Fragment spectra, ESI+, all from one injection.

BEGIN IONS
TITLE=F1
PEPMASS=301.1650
79.0538 39 C6H7+
81.0604 5
85.0608 4
91.0540 4 C7H7+
93.0698 27 C7H9+
95.0873 6
96.0884 5
105.0427 4
109.0658 7
115.0498 4
117.0677 5
121.1009 100 C9H13+
122.1078 11
139.1134 7
149.0993 4
177.1254 10
190.0588 6
223.1333 5 C13H19O3+
227.1602 5
231.0762 4
231.1420 5
239.1576 4
240.0996 6
241.1493 14
258.9355 4
276.1598 5
285.2510 4
299.1546 5
END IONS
Ion C15H25O6+, likely [M+H]+ of C15H24O6; structure open. Confidence 0.75. Eluted at 4.7 min.

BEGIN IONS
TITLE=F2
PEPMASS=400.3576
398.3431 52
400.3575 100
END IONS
The ion is C27H46NO+. This scan alone may not settle the call. Eluted at 4.7 min.

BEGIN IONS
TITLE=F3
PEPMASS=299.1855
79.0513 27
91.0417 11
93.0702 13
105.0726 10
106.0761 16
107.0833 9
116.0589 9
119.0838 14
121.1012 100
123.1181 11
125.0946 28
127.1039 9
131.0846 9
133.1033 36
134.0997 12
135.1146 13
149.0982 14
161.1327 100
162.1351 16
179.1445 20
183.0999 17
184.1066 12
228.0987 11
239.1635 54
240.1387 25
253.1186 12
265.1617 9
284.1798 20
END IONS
Tentative composition C16H27O5+. This scan alone may not settle the call. Eluted at 4.7 min.

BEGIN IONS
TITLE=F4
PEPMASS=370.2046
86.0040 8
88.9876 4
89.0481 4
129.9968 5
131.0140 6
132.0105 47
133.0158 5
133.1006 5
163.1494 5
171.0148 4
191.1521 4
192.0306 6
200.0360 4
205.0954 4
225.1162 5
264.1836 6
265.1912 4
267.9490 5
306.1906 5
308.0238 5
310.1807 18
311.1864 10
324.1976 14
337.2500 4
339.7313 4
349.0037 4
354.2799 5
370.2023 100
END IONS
Tentative composition C19H32NO4S+. This scan alone may not settle the call. Eluted at 4.8 min.

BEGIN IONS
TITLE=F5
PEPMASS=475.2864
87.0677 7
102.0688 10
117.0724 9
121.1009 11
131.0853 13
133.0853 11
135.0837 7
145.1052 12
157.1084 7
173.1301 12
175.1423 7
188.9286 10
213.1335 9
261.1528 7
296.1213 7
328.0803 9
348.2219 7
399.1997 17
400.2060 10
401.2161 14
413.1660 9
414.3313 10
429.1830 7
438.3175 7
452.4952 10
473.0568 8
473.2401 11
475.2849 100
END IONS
Tentative composition C28H43O4S+. This scan alone may not settle the call. Eluted at 4.8 min.

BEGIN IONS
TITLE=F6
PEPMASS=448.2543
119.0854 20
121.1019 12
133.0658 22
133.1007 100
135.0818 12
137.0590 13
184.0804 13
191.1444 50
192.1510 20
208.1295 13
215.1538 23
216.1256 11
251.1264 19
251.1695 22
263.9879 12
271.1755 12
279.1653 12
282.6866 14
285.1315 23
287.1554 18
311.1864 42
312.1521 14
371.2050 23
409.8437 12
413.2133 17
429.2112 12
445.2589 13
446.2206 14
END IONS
Tentative composition C21H38NO9+. This scan alone may not settle the call. Eluted at 4.8 min.

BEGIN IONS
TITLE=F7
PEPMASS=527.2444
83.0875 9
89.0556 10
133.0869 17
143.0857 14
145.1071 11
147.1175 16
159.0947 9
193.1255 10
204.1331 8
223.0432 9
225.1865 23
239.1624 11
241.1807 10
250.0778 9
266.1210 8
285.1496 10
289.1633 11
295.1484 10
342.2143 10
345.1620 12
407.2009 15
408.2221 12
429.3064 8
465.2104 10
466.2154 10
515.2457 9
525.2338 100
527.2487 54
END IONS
By mass alone: 147.1175 C11H15+, 145.1071 C5H13N4O+, 143.0857 C11H11+. No formula scored well. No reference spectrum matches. Eluted at 4.8 min.

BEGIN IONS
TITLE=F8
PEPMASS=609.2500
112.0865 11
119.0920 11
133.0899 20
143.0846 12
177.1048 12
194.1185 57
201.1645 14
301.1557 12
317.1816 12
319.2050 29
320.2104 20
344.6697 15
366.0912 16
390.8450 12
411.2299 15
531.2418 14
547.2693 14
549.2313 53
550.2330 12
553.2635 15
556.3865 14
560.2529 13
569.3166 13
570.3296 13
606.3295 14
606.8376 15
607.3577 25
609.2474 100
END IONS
Tentative composition C28H42NaO13+. This scan alone may not settle the call. Eluted at 4.8 min.

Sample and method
Source: Homo sapiens
MS platform: maXis
Study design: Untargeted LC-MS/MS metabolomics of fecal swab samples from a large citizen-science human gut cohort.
Material: feces
Extract: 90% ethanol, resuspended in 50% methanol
Study: AmericanGut3K dataset
Keywords: Fecal
